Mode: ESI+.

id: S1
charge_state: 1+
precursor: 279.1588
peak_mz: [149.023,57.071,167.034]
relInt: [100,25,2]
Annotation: Ion C16H23O4+, likely [M+H]+ of C16H22O4; structure open. Class: Benzene and substituted derivatives. (p = 1.00). It comes off at 1181 s. Collision energy 30.
Chance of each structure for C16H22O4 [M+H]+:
Dibutyl phthalate, CCCCOC(=O)c1ccccc1C(=O)OCCCC 0.30
Diisobutyl phthalate, CC(C)COC(=O)c1ccccc1C(=O)OCC(C)C 0.11
something else 0.59
Peak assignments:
57.071 C4H9+
149.023 C8H5O3+

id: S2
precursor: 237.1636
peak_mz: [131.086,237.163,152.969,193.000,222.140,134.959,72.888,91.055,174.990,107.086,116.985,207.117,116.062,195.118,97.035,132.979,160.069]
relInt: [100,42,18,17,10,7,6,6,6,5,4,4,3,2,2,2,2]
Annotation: Best ion formula, uncertain: C18H21+. (p = 0.70). It comes off at 1182 s. Collision energy 30.
Chance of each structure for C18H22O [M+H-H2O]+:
1,1-bis(3,5-dimethylphenyl)ethanol, Cc1cc(C)cc(C(C)(O)c2cc(C)cc(C)c2)c1 0.21
1,1-bis(2,5-dimethylphenyl)ethanol, Cc1ccc(C)c(C(C)(O)c2cc(C)ccc2C)c1 0.04
1,1-bis(2,6-dimethylphenyl)ethanol, Cc1cccc(C)c1C(C)(O)c1c(C)cccc1C 0.04
something else 0.71
Peak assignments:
91.055 C7H7+
107.086 C8H11+
131.086 C10H11+
222.140 C17H18+•
237.163 precursor

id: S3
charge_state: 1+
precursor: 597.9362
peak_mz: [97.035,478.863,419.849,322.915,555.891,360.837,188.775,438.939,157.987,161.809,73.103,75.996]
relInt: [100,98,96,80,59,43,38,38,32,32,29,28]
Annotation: Reads as inorganic or metal-containing ion. (p = 0.80). It comes off at 1186 s. Collision energy 30.

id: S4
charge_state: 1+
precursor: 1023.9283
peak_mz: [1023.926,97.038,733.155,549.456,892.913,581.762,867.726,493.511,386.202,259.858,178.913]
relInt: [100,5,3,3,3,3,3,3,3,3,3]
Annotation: Ion formula C65H124NaO6+; adduct and structure open. Another ion of the same compound would help confirm this. It comes off at 1186 s. Collision energy 30.

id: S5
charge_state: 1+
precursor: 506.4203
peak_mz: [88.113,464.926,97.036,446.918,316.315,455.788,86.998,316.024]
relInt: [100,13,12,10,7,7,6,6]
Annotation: Fragments with one fitting formula: 88.113 C5H14N+. Ranked ion formulas (unconfirmed): C31H56NO4+ (33% of fragment height). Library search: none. It comes off at 1191 s. Collision energy 30.

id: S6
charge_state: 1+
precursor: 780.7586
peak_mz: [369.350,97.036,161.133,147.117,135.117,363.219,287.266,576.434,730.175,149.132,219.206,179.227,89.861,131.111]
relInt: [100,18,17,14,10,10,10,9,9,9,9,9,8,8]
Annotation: Ion formula C53H98NO2+; adduct and structure open. It comes off at 1192 s. Collision energy 30.

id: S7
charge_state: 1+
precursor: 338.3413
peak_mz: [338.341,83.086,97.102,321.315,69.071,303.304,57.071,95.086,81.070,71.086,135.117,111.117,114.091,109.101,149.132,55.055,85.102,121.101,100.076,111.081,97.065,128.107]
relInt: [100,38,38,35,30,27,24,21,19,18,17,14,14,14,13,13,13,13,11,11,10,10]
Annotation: Likely the lipid FA 22:1 amide (C22H43NO, [M+H]+). (p = 0.85). It comes off at 1193 s. Collision energy 30.
Peak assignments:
55.055 C4H7+
57.071 C4H9+
69.071 C5H9+
71.086 C5H11+
81.070 C6H9+
83.086 C6H11+
85.102 C6H13+
95.086 C7H11+
97.065 C6H9O+
97.102 C7H13+
100.076 C5H10NO+
109.101 C8H13+
111.081 C7H11O+
111.117 C8H15+
114.091 C6H12NO+
121.101 C9H13+
128.107 C7H14NO+
135.117 C10H15+
149.132 C11H17+
338.341 precursor

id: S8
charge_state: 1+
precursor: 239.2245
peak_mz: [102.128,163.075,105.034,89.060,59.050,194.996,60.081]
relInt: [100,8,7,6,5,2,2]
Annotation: Fragments with one fitting formula: 102.128 C6H16N+. No confident formula. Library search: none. It comes off at 1195 s. Collision energy 30.

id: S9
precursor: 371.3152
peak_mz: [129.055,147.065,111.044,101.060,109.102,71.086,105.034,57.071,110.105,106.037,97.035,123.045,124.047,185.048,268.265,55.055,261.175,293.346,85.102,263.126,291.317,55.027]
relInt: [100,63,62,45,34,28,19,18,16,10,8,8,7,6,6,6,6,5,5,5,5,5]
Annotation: [M+H]+ of C22H42O4; best candidate, uncertain: Di(2-ethylhexyl) adipate, CCCCC(CC)COC(=O)CCCCC(=O)OCC(CC)CCCC. Class: Fatty Acyls. (p = 0.68). It comes off at 1196 s. Collision energy 30.
Chance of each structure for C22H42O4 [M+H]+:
Di(2-ethylhexyl) adipate, CCCCC(CC)COC(=O)CCCCC(=O)OCC(CC)CCCC 0.68
something else 0.32
Peak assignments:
55.055 C4H7+
57.071 C4H9+
71.086 C5H11+
85.102 C6H13+
101.060 C5H9O2+
105.034 C7H5O+
109.102 C8H13+
111.044 C6H7O2+
123.045 C7H7O2+
129.055 C6H9O3+
147.065 C6H11O4+

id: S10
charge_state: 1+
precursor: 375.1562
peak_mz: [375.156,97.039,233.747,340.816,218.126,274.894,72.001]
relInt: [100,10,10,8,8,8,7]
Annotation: Ion formula C22H24NaO4+; adduct and structure open. Another ion of the same compound would help confirm this. It comes off at 1197 s. Collision energy 30.

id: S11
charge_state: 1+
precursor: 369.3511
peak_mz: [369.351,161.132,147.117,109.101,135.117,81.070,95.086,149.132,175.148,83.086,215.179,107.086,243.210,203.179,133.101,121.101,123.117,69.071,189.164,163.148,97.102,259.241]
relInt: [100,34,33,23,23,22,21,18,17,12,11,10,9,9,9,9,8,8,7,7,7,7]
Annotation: [M+H-2H2O]+ of C27H48O2; a weak lead is 5-beta-cholestan-3-beta,6-beta-diol, CC(C)CCCC(C)C1CCC2C3CC(O)C4CC(O)CCC4(C)C3CCC12C or something close to it. Class: Steroids and steroid derivatives. (p = 0.68). It comes off at 1197 s. Collision energy 30.
Chance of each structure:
Cholesterol, CC(C)CCCC(C)C1CCC2C3CC=C4CC(O)CCC4(C)C3CCC12C as [M+H-H2O]+ 0.30
5-beta-cholestan-3-beta,6-beta-diol, CC(C)CCCC(C)C1CCC2C3CC(O)C4CC(O)CCC4(C)C3CCC12C as [M+H-2H2O]+ 0.05
something else 0.65
Peak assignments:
69.071 C5H9+
81.070 C6H9+
83.086 C6H11+
95.086 C7H11+
97.102 C7H13+
107.086 C8H11+
109.101 C8H13+
121.101 C9H13+
123.117 C9H15+
133.101 C10H13+
135.117 C10H15+
147.117 C11H15+
149.132 C11H17+
161.132 C12H17+
163.148 C12H19+
175.148 C13H19+
189.164 C14H21+
369.351 precursor

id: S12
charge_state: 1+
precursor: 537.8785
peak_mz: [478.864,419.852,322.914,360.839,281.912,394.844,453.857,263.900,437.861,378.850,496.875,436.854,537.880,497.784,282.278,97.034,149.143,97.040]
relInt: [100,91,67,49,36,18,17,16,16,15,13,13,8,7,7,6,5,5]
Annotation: Reads as inorganic or metal-containing ion. (p = 0.80). It comes off at 1198 s. Collision energy 30.

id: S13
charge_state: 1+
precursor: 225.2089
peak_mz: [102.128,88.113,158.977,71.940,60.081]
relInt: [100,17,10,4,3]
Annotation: Fragments with one fitting formula: 102.128 C6H16N+, 88.113 C5H14N+. No confident formula. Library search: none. It comes off at 1200 s. Collision energy 30.

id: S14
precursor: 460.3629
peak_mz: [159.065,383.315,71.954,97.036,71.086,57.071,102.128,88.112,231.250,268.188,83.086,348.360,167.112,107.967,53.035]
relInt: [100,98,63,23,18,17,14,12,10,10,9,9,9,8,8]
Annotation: Best ion formula, uncertain: C25H50NO6+. It comes off at 1202 s. Collision energy 30.

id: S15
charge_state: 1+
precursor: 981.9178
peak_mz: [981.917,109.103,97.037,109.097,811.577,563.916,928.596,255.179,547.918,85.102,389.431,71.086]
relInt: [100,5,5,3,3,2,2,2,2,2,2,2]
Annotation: Best ion formula, uncertain: C63H122NaO5+. Another ion of the same compound would help confirm this. It comes off at 1202 s. Collision energy 30.

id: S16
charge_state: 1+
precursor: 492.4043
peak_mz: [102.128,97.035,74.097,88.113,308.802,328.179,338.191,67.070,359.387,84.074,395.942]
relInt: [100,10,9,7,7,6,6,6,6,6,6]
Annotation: Ranked ion formulas (unconfirmed): C30H54NO4+ (44% of fragment height). If right, neutral C30H53NO4, [M+H]+. Assuming C30H54NO4+: fragments: 102.128 C6H16N+, 88.113 C5H14N+, 74.097 C4H12N+. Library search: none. It comes off at 1203 s. Collision energy 30.

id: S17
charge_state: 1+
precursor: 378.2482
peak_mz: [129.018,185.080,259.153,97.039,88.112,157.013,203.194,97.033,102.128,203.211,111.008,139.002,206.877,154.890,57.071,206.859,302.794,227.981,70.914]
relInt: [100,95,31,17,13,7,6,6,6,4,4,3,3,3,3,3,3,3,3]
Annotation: [M+NH4]+ of C18H32O7; probably Tributyl citrate, CCCCOC(=O)CC(O)(CC(=O)OCCCC)C(=O)OCCCC or a near isomer. (p = 0.81). It comes off at 1204 s. Collision energy 30.
Chance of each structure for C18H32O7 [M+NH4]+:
Tributyl citrate, CCCCOC(=O)CC(O)(CC(=O)OCCCC)C(=O)OCCCC 0.39
tris(2-methylpropyl) 2-hydroxypropane-1,2,3-tricarboxylate, CC(C)COC(=O)CC(O)(CC(=O)OCC(C)C)C(=O)OCC(C)C 0.04
something else 0.57
Peak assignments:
129.018 C5H5O4+
157.013 C6H5O5+
185.080 C9H13O4+

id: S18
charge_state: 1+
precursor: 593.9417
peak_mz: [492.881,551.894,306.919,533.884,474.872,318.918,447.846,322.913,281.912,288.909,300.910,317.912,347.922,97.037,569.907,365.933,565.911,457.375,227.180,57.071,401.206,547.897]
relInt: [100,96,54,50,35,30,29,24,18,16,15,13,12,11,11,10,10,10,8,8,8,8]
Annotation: Reads as inorganic or metal-containing ion. (p = 0.80). It comes off at 1206 s. Collision energy 30.

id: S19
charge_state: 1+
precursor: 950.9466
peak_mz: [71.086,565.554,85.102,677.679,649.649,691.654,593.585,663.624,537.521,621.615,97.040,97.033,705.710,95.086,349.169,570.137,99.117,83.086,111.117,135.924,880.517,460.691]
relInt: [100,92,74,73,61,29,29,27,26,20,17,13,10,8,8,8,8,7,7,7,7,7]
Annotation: Best ion formula, uncertain: C61H124NO5+. It comes off at 1209 s. Collision energy 30.

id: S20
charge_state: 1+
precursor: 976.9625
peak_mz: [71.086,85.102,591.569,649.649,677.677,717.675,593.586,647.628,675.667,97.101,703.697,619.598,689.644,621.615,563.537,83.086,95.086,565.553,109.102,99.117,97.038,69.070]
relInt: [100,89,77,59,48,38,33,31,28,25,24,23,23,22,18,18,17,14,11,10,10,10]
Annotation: Best ion formula, uncertain: C63H126NO5+. It comes off at 1211 s. Collision energy 30.
Peak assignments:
69.070 C5H9+
71.086 C5H11+
83.086 C6H11+
85.102 C6H13+
95.086 C7H11+
97.101 C7H13+
99.117 C7H15+
109.102 C8H13+
649.649 C43H85O3+
675.667 C45H87O3+
703.697 C47H91O3+

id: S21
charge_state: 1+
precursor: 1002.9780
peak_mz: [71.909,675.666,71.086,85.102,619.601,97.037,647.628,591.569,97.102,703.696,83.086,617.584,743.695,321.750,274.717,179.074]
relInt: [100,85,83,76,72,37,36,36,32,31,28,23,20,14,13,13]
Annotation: Ion formula C65H128NO5+; adduct and structure open. It comes off at 1215 s. Collision energy 30.

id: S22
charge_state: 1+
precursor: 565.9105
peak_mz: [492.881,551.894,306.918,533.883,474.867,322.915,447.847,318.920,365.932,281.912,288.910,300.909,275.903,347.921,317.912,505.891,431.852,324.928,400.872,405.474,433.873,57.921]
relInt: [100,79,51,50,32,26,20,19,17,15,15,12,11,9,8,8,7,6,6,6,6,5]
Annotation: Reads as inorganic or metal-containing ion. (p = 0.80). It comes off at 1216 s. Collision energy 30.

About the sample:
Source: Mus musculus
Mass spectrometer: Thermo Q Exactive Plus Orbitrap
Strain: N2A Piezo1 knockout cell line
Material: Neuro2A cells
Method: positive ionization, reversed phase lipidomics
Time: 48 hours after transfection
This injection: chromatography: Reversed phase; Agilent InfinityLab Poroshell 120 EC-C18 (100 x 3mm,2.7um)
Dataset: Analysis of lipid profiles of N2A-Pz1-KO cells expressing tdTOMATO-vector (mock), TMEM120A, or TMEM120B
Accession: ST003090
